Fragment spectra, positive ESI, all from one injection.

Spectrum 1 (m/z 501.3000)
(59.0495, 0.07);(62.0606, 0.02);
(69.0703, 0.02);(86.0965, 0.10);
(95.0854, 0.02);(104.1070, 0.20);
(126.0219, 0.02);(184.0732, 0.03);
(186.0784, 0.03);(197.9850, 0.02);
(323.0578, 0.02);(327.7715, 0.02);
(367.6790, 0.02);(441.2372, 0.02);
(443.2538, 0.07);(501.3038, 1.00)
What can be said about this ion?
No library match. No formula scored well. Low-mass fragments fit 104.1070 C5H14NO+, 95.0854 C7H11+, 86.0965 C5H12N+, 69.0703 C5H9+, 62.0606 C2H8NO+, 59.0495 C3H7O+. Commonly read as 104.1070 (choline), though other structures fit. RT 367 s.

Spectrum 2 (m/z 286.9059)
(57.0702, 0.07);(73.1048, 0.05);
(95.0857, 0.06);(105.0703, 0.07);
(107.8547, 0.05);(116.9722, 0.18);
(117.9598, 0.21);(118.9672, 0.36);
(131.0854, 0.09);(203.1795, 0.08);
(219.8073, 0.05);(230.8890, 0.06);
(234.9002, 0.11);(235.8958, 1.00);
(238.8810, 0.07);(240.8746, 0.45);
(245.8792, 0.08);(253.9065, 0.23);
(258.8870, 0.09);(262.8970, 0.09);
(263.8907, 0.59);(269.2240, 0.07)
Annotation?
Likely inorganic or metal-containing ion. Estimated probability 0.80. RT 435 s.

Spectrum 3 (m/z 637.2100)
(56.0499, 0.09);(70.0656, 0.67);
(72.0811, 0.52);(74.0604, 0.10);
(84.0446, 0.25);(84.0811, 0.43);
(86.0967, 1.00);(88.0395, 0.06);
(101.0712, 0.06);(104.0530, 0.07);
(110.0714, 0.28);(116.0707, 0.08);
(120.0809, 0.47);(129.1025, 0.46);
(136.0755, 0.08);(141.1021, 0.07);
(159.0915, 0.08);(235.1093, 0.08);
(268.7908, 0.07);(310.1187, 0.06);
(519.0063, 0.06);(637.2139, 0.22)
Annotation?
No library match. Ranked ion formulas (unconfirmed): C26H33N6O13+, score 0.09. Low-mass fragments fit 159.0915 C10H11N2+, 141.1021 C7H13N2O+, 136.0755 C8H10NO+, 129.1025 C6H13N2O+, 120.0809 C8H10N+, 116.0707 C5H10NO2+, 110.0714 C5H8N3+, 101.0712 C4H9N2O+, 88.0395 C3H6NO2+, 86.0967 C5H12N+, 84.0811 C5H10N+, 84.0446 C4H6NO+, 74.0604 C3H8NO+, 72.0811 C4H10N+, 70.0656 C4H8N+, 56.0499 C3H6N+. Commonly read as 120.0809 (phenylalanine immonium), 110.0714 (histidine immonium), 86.0967 (leucine or isoleucine immonium), though other structures fit. RT 263 s.

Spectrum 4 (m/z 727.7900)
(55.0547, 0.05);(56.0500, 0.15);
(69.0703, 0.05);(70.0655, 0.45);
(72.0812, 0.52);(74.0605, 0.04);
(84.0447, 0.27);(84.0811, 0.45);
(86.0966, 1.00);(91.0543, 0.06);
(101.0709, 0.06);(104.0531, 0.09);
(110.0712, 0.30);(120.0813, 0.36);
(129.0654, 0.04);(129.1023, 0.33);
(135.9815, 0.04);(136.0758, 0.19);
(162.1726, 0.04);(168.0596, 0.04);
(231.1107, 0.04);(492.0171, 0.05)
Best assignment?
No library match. No formula scored well. Low-mass fragments fit 136.0758 C8H10NO+, 129.1023 C6H13N2O+, 120.0813 C8H10N+, 110.0712 C5H8N3+, 101.0709 C4H9N2O+, 91.0543 C7H7+, 86.0966 C5H12N+, 84.0811 C5H10N+, 84.0447 C4H6NO+, 72.0812 C4H10N+, 70.0655 C4H8N+, 56.0500 C3H6N+, 55.0547 C4H7+. Commonly read as 136.0758 (tyrosine immonium), 120.0813 (phenylalanine immonium), 110.0712 (histidine immonium), though other structures fit. RT 292 s.

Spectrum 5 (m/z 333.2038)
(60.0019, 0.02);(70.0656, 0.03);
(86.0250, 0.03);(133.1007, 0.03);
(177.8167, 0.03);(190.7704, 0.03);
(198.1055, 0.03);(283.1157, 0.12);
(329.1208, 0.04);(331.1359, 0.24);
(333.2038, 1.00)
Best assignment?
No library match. No formula scored well. Low-mass fragments fit 133.1007 C10H13+, 70.0656 C4H8N+. RT 301 s.

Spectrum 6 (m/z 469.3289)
(81.0702, 0.03);(110.9778, 0.02);
(124.0991, 0.03);(184.0738, 0.11) <C9H12O4+•>;
(187.0367, 1.00) <C9H8NaO3+>;(230.7756, 0.03);
(350.7957, 0.03);(351.7592, 0.03);
(469.3291, 0.33) <C28H46NaO4+ (precursor)>
Annotation?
Ion formula probably C28H46NaO4+. This ion alone may not settle the call. Estimated probability 0.58. RT 509 s.

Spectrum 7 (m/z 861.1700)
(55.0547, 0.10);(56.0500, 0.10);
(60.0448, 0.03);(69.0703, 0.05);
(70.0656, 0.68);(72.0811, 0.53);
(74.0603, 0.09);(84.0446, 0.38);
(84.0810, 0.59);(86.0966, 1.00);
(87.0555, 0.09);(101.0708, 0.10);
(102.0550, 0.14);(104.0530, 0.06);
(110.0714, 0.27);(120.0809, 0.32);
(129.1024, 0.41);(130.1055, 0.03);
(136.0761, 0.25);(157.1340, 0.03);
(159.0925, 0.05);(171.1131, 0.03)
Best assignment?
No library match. No formula scored well. Low-mass fragments fit 159.0925 C10H11N2+, 136.0761 C8H10NO+, 129.1024 C6H13N2O+, 120.0809 C8H10N+, 110.0714 C5H8N3+, 102.0550 C4H8NO2+, 101.0708 C4H9N2O+, 87.0555 C3H7N2O+, 86.0966 C5H12N+, 84.0810 C5H10N+, 84.0446 C4H6NO+, 74.0603 C3H8NO+, 72.0811 C4H10N+, 70.0656 C4H8N+, 69.0703 C5H9+, 56.0500 C3H6N+, 55.0547 C4H7+. Commonly read as 136.0761 (tyrosine immonium), 120.0809 (phenylalanine immonium), 110.0714 (histidine immonium), though other structures fit. RT 274 s.

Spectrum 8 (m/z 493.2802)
(70.0655, 0.13) <C4H8N+>;(72.0811, 0.59) <C4H10N+>;
(74.0605, 0.08) <C3H8NO+>;(82.9927, 0.07);
(84.0810, 0.14) <C5H10N+>;(86.0966, 0.11) <C5H12N+>;
(98.0967, 0.15) <C6H12N+>;(112.1122, 0.31) <C7H14N+>;
(116.0703, 0.08) <C5H10NO2+>;(129.1393, 0.12) <C7H17N2+>;
(132.0536, 0.08);(136.0760, 0.36) <C8H10NO+>;
(149.1295, 0.09) <C6H17N2O2+>;(155.1183, 0.26) <C8H15N2O+>;
(196.0610, 0.09) <C9H10NO4+>;(212.1759, 0.10) <C11H22N3O+>;
(235.1445, 0.10) <C13H19N2O2+>;(240.1702, 0.07) <C12H22N3O2+>;
(249.0964, 0.09);(269.8378, 0.07);
(362.1803, 0.12);(493.2816, 1.00) <C28H37N4O4+ (precursor)>
Identity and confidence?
Ion formula probably C28H37N4O4+. The call may need more than this one scan. Estimated probability 0.63. RT 62 s.
Candidates for C28H36N4O4 [M+H]+, with the chance of each: 0.22 O=C1C2c3cc(ccc3OC2c2ccc(O)cc2)C2CC(O)=NCCCN1CCCCNCCCN2 | 0.05 O=C1CC2NCCCNCCCCN(CCCN1)C(=O)C=Cc1ccc(O)c(c1)Oc1ccc2cc1 | 0.03 O=C1CC2NCCCNCCCCN(CCCN1)C(=O)C1c3c(cccc32)OC1c1ccc(O)cc1 | 0.70 not listed

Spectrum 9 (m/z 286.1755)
(70.0655, 0.47) <C4H8N+>;(72.0810, 0.24) <C4H10N+>;
(84.0810, 0.44) <C5H10N+>;(86.0965, 0.77) <C5H12N+>;
(110.0720, 0.08) <C5H8N3+>;(116.0707, 0.74) <C5H10NO2+>;
(120.0808, 0.83) <C8H10N+>;(128.1071, 0.31) <C7H14NO+>;
(129.1022, 0.31) <C6H13N2O+>;(130.0862, 0.14) <C6H12NO2+>;
(134.0961, 0.09) <C9H12N+>;(136.0761, 0.13) <C8H10NO+>;
(143.1177, 0.33) <C7H15N2O+>;(147.1131, 0.31) <C6H15N2O2+>;
(177.1021, 0.35) <C10H13N2O+>;(220.0289, 0.11);
(238.0391, 0.36);(246.0087, 0.09);
(256.0493, 0.13);(260.0249, 0.08);
(264.0173, 0.84);(282.0278, 1.00)
What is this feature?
C13H24N3O4+; most likely C13H23N3O4 as [M+H]+. No structure assigned. Estimated probability 0.95. RT 103 s.
Candidates for C13H23N3O4 [M+H]+, with the chance of each: 0.33 Gly-Ile-Pro, CCC(C)C(NC(=O)CN)C(=O)N1CCCC1C(=O)O | 0.04 CC(C)CC(N)C(=O)NCC(=O)N1CCCC1C(=O)O | 0.04 Gly-Leu-Pro, CC(C)CC(NC(=O)CN)C(=O)N1CCCC1C(=O)O | 0.59 not listed

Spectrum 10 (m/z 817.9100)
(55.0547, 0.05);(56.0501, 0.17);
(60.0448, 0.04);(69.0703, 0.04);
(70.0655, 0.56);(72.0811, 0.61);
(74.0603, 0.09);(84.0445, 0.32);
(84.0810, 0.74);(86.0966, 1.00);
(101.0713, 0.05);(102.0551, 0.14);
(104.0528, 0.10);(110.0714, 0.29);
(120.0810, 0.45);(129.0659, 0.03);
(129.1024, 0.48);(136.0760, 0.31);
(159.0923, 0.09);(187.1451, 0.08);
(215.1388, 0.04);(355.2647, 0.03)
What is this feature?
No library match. No formula scored well. Low-mass fragments fit 159.0923 C10H11N2+, 136.0760 C8H10NO+, 129.1024 C6H13N2O+, 120.0810 C8H10N+, 110.0714 C5H8N3+, 102.0551 C4H8NO2+, 101.0713 C4H9N2O+, 86.0966 C5H12N+, 84.0810 C5H10N+, 84.0445 C4H6NO+, 74.0603 C3H8NO+, 72.0811 C4H10N+, 70.0655 C4H8N+, 56.0501 C3H6N+. Commonly read as 136.0760 (tyrosine immonium), 120.0810 (phenylalanine immonium), 110.0714 (histidine immonium), though other structures fit. RT 276 s.

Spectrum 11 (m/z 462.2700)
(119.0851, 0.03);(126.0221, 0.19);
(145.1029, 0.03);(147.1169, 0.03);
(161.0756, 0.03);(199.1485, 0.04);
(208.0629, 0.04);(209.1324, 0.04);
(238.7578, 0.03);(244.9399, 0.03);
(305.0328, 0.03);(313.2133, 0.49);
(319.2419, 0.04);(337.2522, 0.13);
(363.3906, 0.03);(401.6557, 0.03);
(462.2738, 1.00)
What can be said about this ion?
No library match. No formula scored well. Low-mass fragments fit 147.1169 C11H15+, 119.0851 C9H11+. RT 450 s.

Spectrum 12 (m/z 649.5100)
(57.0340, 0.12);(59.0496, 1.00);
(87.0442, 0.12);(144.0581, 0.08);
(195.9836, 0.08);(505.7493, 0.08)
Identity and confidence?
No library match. No formula scored well. Low-mass fragments fit 87.0442 C4H7O2+, 59.0496 C3H7O+, 57.0340 C3H5O+. RT 507 s.

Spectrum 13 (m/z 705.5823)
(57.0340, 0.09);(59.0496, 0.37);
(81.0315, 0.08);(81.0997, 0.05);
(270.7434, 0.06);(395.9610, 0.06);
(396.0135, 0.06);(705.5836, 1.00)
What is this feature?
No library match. Ranked ion formulas (unconfirmed): C47H77O4+, score 0.34. Low-mass fragments fit 59.0496 C3H7O+, 57.0340 C3H5O+. RT 624 s.

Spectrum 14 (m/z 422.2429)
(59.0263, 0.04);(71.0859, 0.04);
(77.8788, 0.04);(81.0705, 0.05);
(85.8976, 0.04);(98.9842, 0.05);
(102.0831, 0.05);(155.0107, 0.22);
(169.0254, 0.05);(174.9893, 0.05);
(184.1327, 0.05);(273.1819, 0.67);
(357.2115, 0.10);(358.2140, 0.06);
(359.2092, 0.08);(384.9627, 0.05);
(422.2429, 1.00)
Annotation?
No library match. No formula scored well. Low-mass fragments fit 81.0705 C6H9+, 71.0859 C5H11+. RT 409 s.

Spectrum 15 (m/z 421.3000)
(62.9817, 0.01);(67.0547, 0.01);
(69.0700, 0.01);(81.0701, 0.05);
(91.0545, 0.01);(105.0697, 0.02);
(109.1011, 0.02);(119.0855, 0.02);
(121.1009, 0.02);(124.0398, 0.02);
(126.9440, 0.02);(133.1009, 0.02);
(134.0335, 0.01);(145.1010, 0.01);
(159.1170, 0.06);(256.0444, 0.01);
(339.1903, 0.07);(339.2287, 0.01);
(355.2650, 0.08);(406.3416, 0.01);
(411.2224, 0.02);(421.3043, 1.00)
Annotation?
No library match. No formula scored well. Low-mass fragments fit 159.1170 C12H15+, 145.1010 C11H13+, 133.1009 C10H13+, 124.0398 C6H6NO2+, 121.1009 C9H13+, 119.0855 C9H11+, 109.1011 C8H13+, 105.0697 C8H9+, 91.0545 C7H7+, 81.0701 C6H9+, 69.0700 C5H9+, 67.0547 C5H7+. RT 267 s.

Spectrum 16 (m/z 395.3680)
(57.0704, 0.24) <C4H9+>;(69.0702, 0.26) <C5H9+>;
(71.0858, 0.24) <C5H11+>;(81.0701, 0.35) <C6H9+>;
(83.0857, 0.23) <C6H11+>;(93.0702, 0.10) <C7H9+>;
(95.0856, 0.33) <C7H11+>;(97.1012, 0.12) <C7H13+>;
(105.0697, 0.10) <C8H9+>;(107.0856, 0.11) <C8H11+>;
(109.1010, 0.13) <C8H13+>;(112.9999, 0.27);
(123.1167, 0.09) <C9H15+>;(131.0859, 0.18) <C10H11+>;
(133.1013, 0.33) <C10H13+>;(145.1015, 0.61) <C11H13+>;
(147.1171, 0.33) <C11H15+>;(157.1022, 0.09) <C12H13+>;
(159.1172, 0.42) <C12H15+>;(169.0264, 0.30);
(173.1329, 0.12) <C13H17+>;(395.3680, 1.00) <C29H47+ (precursor)>
What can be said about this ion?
C29H47+; most likely C29H50O2 as [M+H-2H2O]+. No structure assigned. Likely class: Steroids and steroid derivatives. Estimated probability 0.84. RT 457 s.

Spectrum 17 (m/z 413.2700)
(72.8781, 0.05);(81.0700, 0.27) <C6H9+>;
(93.0699, 0.07) <C7H9+>;(95.0855, 0.09) <C7H11+>;
(98.9497, 0.06);(109.1014, 0.14) <C8H13+>;
(121.1014, 0.07) <C9H13+>;(135.1165, 0.10) <C10H15+>;
(165.0912, 1.00) <C10H13O2+>;(203.1066, 0.25) <C13H15O2+>;
(205.1226, 0.11) <C13H17O2+>;(342.4181, 0.06);
(375.1750, 0.06);(383.8786, 0.07);
(386.4662, 0.07);(413.2660, 0.25) <C26H37O4+ (precursor)>
What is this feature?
Ion formula probably C26H37O4+. Estimated probability 0.89. RT 425 s.

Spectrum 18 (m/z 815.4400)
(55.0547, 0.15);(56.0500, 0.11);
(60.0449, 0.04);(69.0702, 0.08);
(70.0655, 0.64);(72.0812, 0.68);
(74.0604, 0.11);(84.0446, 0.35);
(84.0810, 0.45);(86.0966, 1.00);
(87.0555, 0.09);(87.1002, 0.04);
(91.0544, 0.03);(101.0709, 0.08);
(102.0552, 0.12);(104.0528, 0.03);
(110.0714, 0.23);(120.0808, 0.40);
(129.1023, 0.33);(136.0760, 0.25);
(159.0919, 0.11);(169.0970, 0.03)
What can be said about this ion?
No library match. No formula scored well. Low-mass fragments fit 159.0919 C10H11N2+, 136.0760 C8H10NO+, 129.1023 C6H13N2O+, 120.0808 C8H10N+, 110.0714 C5H8N3+, 102.0552 C4H8NO2+, 101.0709 C4H9N2O+, 87.0555 C3H7N2O+, 86.0966 C5H12N+, 84.0810 C5H10N+, 84.0446 C4H6NO+, 74.0604 C3H8NO+, 72.0812 C4H10N+, 70.0655 C4H8N+, 69.0702 C5H9+, 56.0500 C3H6N+, 55.0547 C4H7+. Commonly read as 136.0760 (tyrosine immonium), 120.0808 (phenylalanine immonium), 110.0714 (histidine immonium), though other structures fit. RT 283 s.

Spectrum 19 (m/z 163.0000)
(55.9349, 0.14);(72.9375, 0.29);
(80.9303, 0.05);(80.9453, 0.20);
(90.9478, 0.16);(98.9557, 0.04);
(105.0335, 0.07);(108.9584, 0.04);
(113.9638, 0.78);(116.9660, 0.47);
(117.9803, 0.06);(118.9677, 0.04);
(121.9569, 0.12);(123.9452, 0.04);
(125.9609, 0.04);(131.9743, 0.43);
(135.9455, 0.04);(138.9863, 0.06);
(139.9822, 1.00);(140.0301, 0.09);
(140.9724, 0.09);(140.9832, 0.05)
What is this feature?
Likely inorganic or metal-containing ion. Estimated probability 0.80. RT 731 s.

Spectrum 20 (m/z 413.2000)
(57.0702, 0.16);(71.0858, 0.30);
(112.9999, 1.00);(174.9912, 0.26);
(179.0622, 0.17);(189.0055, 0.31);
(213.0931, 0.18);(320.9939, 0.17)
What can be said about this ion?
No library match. No formula scored well. Low-mass fragments fit 71.0858 C5H11+, 57.0702 C4H9+. RT 489 s.

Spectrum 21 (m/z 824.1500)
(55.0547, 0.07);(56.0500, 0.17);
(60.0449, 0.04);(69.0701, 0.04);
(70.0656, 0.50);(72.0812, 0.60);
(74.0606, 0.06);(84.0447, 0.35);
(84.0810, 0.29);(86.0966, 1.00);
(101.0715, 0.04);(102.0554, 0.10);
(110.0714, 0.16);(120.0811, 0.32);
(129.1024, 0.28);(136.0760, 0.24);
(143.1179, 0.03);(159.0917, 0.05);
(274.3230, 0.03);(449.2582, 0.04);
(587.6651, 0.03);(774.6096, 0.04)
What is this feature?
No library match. No formula scored well. Low-mass fragments fit 159.0917 C10H11N2+, 136.0760 C8H10NO+, 129.1024 C6H13N2O+, 120.0811 C8H10N+, 110.0714 C5H8N3+, 102.0554 C4H8NO2+, 86.0966 C5H12N+, 84.0810 C5H10N+, 84.0447 C4H6NO+, 74.0606 C3H8NO+, 72.0812 C4H10N+, 70.0656 C4H8N+, 56.0500 C3H6N+, 55.0547 C4H7+. Commonly read as 136.0760 (tyrosine immonium), 120.0811 (phenylalanine immonium), 110.0714 (histidine immonium), though other structures fit. RT 304 s.

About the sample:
Source: Mus musculus
Acquired on: Q Exactive
Sample: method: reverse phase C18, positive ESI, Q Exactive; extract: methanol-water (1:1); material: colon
Project: ABX 3D Mouse Plates 1-16
Keywords: 3DMouse
